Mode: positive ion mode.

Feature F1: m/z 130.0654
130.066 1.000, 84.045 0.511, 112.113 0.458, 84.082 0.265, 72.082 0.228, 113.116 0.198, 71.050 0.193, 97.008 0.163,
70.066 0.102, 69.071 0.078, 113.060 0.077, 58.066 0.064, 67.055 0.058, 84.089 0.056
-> Tentative composition C9H8N+. Some main peaks are unassigned, so the spectrum may be mixed. Retention 582 s.

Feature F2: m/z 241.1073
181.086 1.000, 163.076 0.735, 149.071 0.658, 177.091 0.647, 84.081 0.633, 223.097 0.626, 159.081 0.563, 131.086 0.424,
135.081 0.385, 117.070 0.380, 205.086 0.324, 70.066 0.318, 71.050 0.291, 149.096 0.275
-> Neutral losses: H2O to 223.097, 2 H2O to 205.086, C2H4O2 to 181.086, CH2O2 + H2O to 177.091. Fragments with one fitting formula: 131.086 C10H11+, 117.070 C9H9+, 84.081 C5H10N+, 71.050 C4H7O+, 70.066 C4H8N+. Commonly read as 84.081 (lysine or pipecolate immonium), 70.066 (proline immonium), though other structures fit. No confident formula. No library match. Retention 581 s.

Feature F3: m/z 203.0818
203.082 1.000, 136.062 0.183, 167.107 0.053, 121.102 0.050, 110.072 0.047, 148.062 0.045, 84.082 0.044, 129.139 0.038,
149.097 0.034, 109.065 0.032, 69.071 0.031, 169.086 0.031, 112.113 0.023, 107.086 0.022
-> Fragments with one fitting formula: 121.102 C9H13+, 109.065 C7H9O+, 107.086 C8H11+, 84.082 C5H10N+, 69.071 C5H9+. Commonly read as 84.082 (lysine or pipecolate immonium), though other structures fit. No confident formula. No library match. Retention 579 s.

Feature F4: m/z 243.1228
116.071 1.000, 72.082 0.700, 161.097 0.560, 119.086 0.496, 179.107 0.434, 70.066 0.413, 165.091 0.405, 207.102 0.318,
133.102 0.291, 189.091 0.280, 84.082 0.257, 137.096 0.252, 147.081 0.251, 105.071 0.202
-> Neutral losses: 2 H2O to 207.102, 3 H2O to 189.091, CH2O2 + H2O to 179.107. Fragments with one fitting formula: 133.102 C10H13+, 119.086 C9H11+, 105.071 C8H9+, 84.082 C5H10N+, 72.082 C4H10N+, 70.066 C4H8N+. Commonly read as 84.082 (lysine or pipecolate immonium), 70.066 (proline immonium), though other structures fit. No confident formula. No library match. Retention 576 s.

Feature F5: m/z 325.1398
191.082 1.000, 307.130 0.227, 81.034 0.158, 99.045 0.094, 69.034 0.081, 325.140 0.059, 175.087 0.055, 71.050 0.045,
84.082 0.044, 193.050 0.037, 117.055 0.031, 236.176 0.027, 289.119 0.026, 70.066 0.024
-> Likely Quinoxalinedione + 2Methyl +, Cc1cc2[nH]c(=O)c(=O)n(CC(O)C(O)C(O)CO)c2cc1C (C15H20N2O6, [M+H]+). Retention 579 s.
Ranked candidates for C15H20N2O6 [M+H]+: Quinoxalinedione + 2Methyl +, Cc1cc2[nH]c(=O)c(=O)n(CC(O)C(O)C(O)CO)c2cc1C: 0.83 | not listed: 0.17
Peak formulas, by exact mass: 325.140 C15H21N2O6+ (precursor) | 307.130 C15H19N2O5+ loss of H2O | 191.082 C10H11N2O2+ loss of C5H10O4 | 175.087 C10H11N2O+ loss of C5H10O5 | 99.045 C5H7O2+ | 84.082 C5H10N+ | 81.034 C5H5O+ | 71.050 C4H7O+ | 69.034 C4H5O+

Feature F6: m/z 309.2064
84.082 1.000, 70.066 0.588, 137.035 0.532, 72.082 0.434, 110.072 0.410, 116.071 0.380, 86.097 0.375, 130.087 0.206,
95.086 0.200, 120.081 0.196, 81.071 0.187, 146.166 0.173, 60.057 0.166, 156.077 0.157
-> Fragments with one fitting formula: 146.166 C7H20N3+, 120.081 C8H10N+, 116.071 C5H10NO2+, 95.086 C7H11+, 86.097 C5H12N+, 84.082 C5H10N+, 81.071 C6H9+, 72.082 C4H10N+, 70.066 C4H8N+. Commonly read as 120.081 (phenylalanine immonium), 86.097 (leucine or isoleucine immonium), 84.082 (lysine or pipecolate immonium), though other structures fit. No confident formula. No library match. Retention 585 s.

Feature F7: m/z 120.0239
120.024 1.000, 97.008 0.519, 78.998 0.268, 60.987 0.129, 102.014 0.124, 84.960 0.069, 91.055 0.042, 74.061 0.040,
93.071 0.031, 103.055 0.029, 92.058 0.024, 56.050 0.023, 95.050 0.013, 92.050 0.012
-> Neutral losses: H2O to 102.014. No confident formula. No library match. Retention 584 s.

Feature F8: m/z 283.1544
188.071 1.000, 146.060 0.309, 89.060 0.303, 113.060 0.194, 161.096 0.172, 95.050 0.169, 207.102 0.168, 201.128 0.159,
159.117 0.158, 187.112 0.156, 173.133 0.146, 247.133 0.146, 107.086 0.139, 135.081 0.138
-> Ion C15H23O5+, likely [M+H]+ of C15H22O5; structure open. Retention 582 s.
Ranked candidates for C15H22O5 [M+H]+: artemisinin, CC1CCC2C(C)C(=O)OC3OC4(C)CCC1C32OO4: 0.16 | CC(C=CC1(O)C2(C)COC1(C)CC(O)C2)=CC(=O)O: 0.08 | not listed: 0.76
Peak formulas, by exact mass: 247.133 C15H19O3+ loss of 2 H2O | 207.102 C12H15O3+ loss of C3H8O2 | 201.128 C14H17O+ loss of CH6O4 | 187.112 C13H15O+ loss of C2H8O4 | 173.133 C13H17+ loss of C2H6O5 | 161.096 C11H13O+ loss of C4H10O4 | 159.117 C12H15+ loss of C3H8O5 | 135.081 C9H11O+ loss of C6H12O4 | 113.060 C6H9O2+ loss of C9H14O3 | 107.086 C8H11+ loss of C7H12O5 | 95.050 C6H7O+ loss of C9H16O4 | 89.060 C4H9O2+ loss of C11H14O3

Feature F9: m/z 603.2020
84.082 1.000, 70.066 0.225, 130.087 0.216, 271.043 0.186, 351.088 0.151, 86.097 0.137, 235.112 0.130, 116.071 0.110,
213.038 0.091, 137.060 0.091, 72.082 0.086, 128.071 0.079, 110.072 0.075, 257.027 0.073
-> Fragments with one fitting formula: 116.071 C5H10NO2+, 86.097 C5H12N+, 84.082 C5H10N+, 72.082 C4H10N+, 70.066 C4H8N+. Commonly read as 84.082 (lysine or pipecolate immonium), 70.066 (proline immonium), though other structures fit. No confident formula. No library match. Retention 583 s.

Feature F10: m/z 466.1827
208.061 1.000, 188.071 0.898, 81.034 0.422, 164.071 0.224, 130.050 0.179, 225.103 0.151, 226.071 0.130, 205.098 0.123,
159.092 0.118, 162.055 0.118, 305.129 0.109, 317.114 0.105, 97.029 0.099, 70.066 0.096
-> Ion C21H28N3O9+, likely [M+H]+ of C21H27N3O9; structure open. Retention 576 s.
Peak formulas, by exact mass: 317.114 C16H17N2O5+ loss of C5H11NO4 | 305.129 C19H17N2O2+ loss of C2H11NO7 | 226.071 C10H12NO5+ | 225.103 C14H13N2O+ | 208.061 C10H10NO4+ | 205.098 C11H13N2O2+ | 188.071 C11H10NO2+ | 164.071 C9H10NO2+ | 162.055 C9H8NO2+ | 159.092 C10H11N2+ | 130.050 C5H8NO3+ | 97.029 C5H5O2+ | 81.034 C5H5O+ | 70.066 C4H8N+

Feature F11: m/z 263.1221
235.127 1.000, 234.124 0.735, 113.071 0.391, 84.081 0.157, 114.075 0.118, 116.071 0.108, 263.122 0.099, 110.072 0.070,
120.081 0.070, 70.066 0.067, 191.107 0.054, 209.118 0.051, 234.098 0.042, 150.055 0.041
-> Ion C13H16N3O3+, likely [M+H]+ of C13H15N3O3; structure open. What was isolated is the M+1 isotope of that ion. Retention 578 s.

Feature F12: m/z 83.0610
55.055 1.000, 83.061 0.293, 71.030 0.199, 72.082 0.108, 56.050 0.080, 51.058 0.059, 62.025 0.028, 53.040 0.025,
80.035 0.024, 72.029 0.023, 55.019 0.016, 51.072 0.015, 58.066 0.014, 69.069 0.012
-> The ion is C4H7N2+. A better scan would help confirm this. Retention 583 s.

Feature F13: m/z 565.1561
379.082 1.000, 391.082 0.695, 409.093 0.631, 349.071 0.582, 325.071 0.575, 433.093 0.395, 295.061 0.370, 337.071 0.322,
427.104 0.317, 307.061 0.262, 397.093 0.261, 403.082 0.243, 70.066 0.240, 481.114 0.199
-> Fragments with one fitting formula: 70.066 C4H8N+. Commonly read as 70.066 (proline immonium), though other structures fit. No confident formula. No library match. Retention 579 s.

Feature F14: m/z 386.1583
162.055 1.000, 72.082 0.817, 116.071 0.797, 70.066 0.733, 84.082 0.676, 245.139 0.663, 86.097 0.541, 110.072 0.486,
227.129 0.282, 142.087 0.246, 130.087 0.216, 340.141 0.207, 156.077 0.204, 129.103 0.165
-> Neutral losses: C2H8NO4P to 245.139. Fragments with one fitting formula: 156.077 C6H10N3O2+, 116.071 C5H10NO2+, 86.097 C5H12N+, 84.082 C5H10N+, 72.082 C4H10N+, 70.066 C4H8N+. Commonly read as 86.097 (leucine or isoleucine immonium), 84.082 (lysine or pipecolate immonium), 70.066 (proline immonium), though other structures fit. No confident formula. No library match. Retention 583 s.

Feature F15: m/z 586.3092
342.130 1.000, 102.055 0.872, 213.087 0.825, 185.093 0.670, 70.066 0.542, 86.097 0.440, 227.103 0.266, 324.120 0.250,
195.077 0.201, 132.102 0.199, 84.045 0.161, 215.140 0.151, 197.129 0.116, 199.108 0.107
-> Tentatively CCC(C)C(NC(=O)C(CC(=O)O)NC(=O)C(NC(=O)C1CCCN1C(=O)C(N)CCC(=O)O)C(C)CC)C(=O)O or a related isomer (C26H43N5O10, [M+H]+). Retention 581 s.
Peak formulas, by exact mass: 342.130 C14H20N3O7+ | 324.120 C14H18N3O6+ | 227.103 C10H15N2O4+ | 215.140 C10H19N2O3+ | 213.087 C9H13N2O4+ | 199.108 C9H15N2O3+ | 197.129 C10H17N2O2+ | 195.077 C9H11N2O3+ | 185.093 C8H13N2O3+ | 132.102 C6H14NO2+ | 102.055 C4H8NO2+ | 86.097 C5H12N+ | 84.045 C4H6NO+ | 70.066 C4H8N+

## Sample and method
Species: Mus musculus
Acquired on: Q-Exactive
Study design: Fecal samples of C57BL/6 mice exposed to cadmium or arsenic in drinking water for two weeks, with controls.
Strain: C57BL/6
Medium: drinking water
Method: nanoLC Q-Exactive positive DDA
Material: feces
Time: 2 weeks exposure
Dataset: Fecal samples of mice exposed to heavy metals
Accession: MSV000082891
